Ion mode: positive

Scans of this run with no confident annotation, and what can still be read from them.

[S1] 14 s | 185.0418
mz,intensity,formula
125.0209,100,C4H6NaO3+ (C2H4O2 lost)
126.0242,11,
185.0420,4,C6H10NaO5+ precursor
Assignment: Likely formula C6H10O5 ([M+Na]+, ion C6H10NaO5+). Confidence 0.76.
Chance of each structure for C6H10O5 [M+Na]+: Meglutol, CC(O)(CC(=O)O)CC(=O)O, p=0.18; (1-acetyloxy-1-hydroxyethyl) acetate, CC(=O)OC(C)(O)OC(C)=O, p=0.10; other, p=0.72

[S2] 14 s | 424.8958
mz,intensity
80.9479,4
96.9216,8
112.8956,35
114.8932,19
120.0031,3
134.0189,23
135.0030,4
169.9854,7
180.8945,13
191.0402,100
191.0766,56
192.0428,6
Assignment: Reads as inorganic or metal-containing ion. This scan alone may not settle the call. Confidence 0.73.

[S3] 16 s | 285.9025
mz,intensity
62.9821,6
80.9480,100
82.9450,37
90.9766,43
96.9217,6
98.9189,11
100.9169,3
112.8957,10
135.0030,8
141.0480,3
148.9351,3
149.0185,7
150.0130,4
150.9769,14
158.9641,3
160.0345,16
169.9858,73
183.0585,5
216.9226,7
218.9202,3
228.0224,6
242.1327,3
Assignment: Reads as inorganic or metal-containing ion. Confidence 0.80.

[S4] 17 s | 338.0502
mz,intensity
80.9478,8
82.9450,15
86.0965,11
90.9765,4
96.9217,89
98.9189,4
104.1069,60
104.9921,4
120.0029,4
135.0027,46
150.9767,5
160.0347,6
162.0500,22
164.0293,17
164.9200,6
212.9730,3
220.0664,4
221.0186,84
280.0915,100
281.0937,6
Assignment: Low-mass fragments fit 104.1069 C5H14NO+, 86.0965 C5H12N+.

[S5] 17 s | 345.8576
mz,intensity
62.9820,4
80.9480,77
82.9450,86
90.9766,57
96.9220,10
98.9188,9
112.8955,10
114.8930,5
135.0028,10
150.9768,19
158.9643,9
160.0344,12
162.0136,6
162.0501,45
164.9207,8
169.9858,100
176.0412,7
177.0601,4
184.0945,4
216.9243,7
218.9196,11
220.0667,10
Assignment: Reads as inorganic or metal-containing ion. Confidence 0.80.

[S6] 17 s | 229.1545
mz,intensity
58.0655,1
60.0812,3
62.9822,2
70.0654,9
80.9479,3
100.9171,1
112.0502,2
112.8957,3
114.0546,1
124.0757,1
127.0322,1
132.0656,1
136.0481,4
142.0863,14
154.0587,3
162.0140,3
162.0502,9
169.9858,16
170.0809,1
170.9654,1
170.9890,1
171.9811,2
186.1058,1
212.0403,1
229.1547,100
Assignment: Composition C11H21N2O3+; not identified further. This scan alone may not settle the call.

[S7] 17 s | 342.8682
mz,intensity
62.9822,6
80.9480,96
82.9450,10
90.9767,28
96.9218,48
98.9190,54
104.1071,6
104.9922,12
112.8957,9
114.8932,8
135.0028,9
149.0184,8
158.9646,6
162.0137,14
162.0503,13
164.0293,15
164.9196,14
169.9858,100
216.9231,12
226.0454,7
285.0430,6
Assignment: Reads as inorganic or metal-containing ion. This scan alone may not settle the call. Confidence 0.78.

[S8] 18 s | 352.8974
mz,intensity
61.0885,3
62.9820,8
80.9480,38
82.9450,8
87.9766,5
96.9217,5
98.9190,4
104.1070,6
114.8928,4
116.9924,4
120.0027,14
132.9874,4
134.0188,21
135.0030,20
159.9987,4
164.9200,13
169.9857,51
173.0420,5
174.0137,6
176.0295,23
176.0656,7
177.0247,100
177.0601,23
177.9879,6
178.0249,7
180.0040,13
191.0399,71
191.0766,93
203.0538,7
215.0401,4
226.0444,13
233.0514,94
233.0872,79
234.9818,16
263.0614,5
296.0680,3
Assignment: Reads as inorganic or metal-containing ion. This scan alone may not settle the call. Confidence 0.78.

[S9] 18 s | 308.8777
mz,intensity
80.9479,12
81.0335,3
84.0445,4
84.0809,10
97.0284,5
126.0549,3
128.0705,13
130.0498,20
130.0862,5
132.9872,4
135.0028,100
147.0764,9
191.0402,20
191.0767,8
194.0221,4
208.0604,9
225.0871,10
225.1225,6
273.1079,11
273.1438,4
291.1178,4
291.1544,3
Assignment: Low-mass fragments fit 97.0284 C5H5O2+, 84.0809 C5H10N+.

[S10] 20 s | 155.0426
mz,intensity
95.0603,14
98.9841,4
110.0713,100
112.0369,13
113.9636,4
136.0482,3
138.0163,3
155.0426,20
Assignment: Composition C4H8N2NaO3+; not identified further. Some main peaks are unassigned, so the spectrum may be mixed.

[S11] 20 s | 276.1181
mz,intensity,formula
58.0655,4,
60.0812,7,C3H10N+
62.9821,14,
84.0445,23,C4H6NO+
85.0284,13,C4H5O2+
86.0965,11,C5H12N+
88.0395,4,
97.0286,3,
101.0709,7,C4H9N2O+
103.0130,5,C2H3N2O3+
104.9925,4,
130.0499,59,C5H8NO3+
132.1022,5,C6H14NO2+
141.0117,11,
144.1016,4,
147.0027,5,C3H3N2O5+
147.0764,33,C5H11N2O3+
149.0186,100,C3H5N2O5+
150.0222,13,
187.0448,3,
200.0851,53,
205.0549,4,
212.1283,3,
217.0717,4,
230.1386,18,
244.0747,12,
258.1327,11,
276.1191,7,C10H18N3O6+ precursor
Assignment: Composition C10H18N3O6+; not identified further. This scan alone may not settle the call. Confidence 0.96.

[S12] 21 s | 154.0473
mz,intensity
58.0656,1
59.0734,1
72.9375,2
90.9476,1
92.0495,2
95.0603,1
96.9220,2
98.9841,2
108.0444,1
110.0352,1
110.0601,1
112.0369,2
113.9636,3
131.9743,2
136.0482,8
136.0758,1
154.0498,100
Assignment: Precursor loses C2H2O to 112.0369. Low-mass fragments fit 110.0352 C4H4N3O+, 58.0656 C3H8N+.

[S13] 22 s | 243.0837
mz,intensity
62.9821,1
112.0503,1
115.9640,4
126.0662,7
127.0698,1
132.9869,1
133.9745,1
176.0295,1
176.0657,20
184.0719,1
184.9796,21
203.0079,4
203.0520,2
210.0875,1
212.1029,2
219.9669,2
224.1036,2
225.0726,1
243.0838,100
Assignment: Low-mass fragments fit 126.0662 C5H8N3O+, 112.0503 C4H6N3O+.

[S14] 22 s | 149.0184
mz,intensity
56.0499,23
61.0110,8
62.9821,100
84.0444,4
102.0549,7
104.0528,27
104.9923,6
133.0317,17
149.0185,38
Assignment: Unassigned.

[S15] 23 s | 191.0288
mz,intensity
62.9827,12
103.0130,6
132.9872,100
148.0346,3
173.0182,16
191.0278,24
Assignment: Reads as inorganic or metal-containing ion. Confidence 0.80.
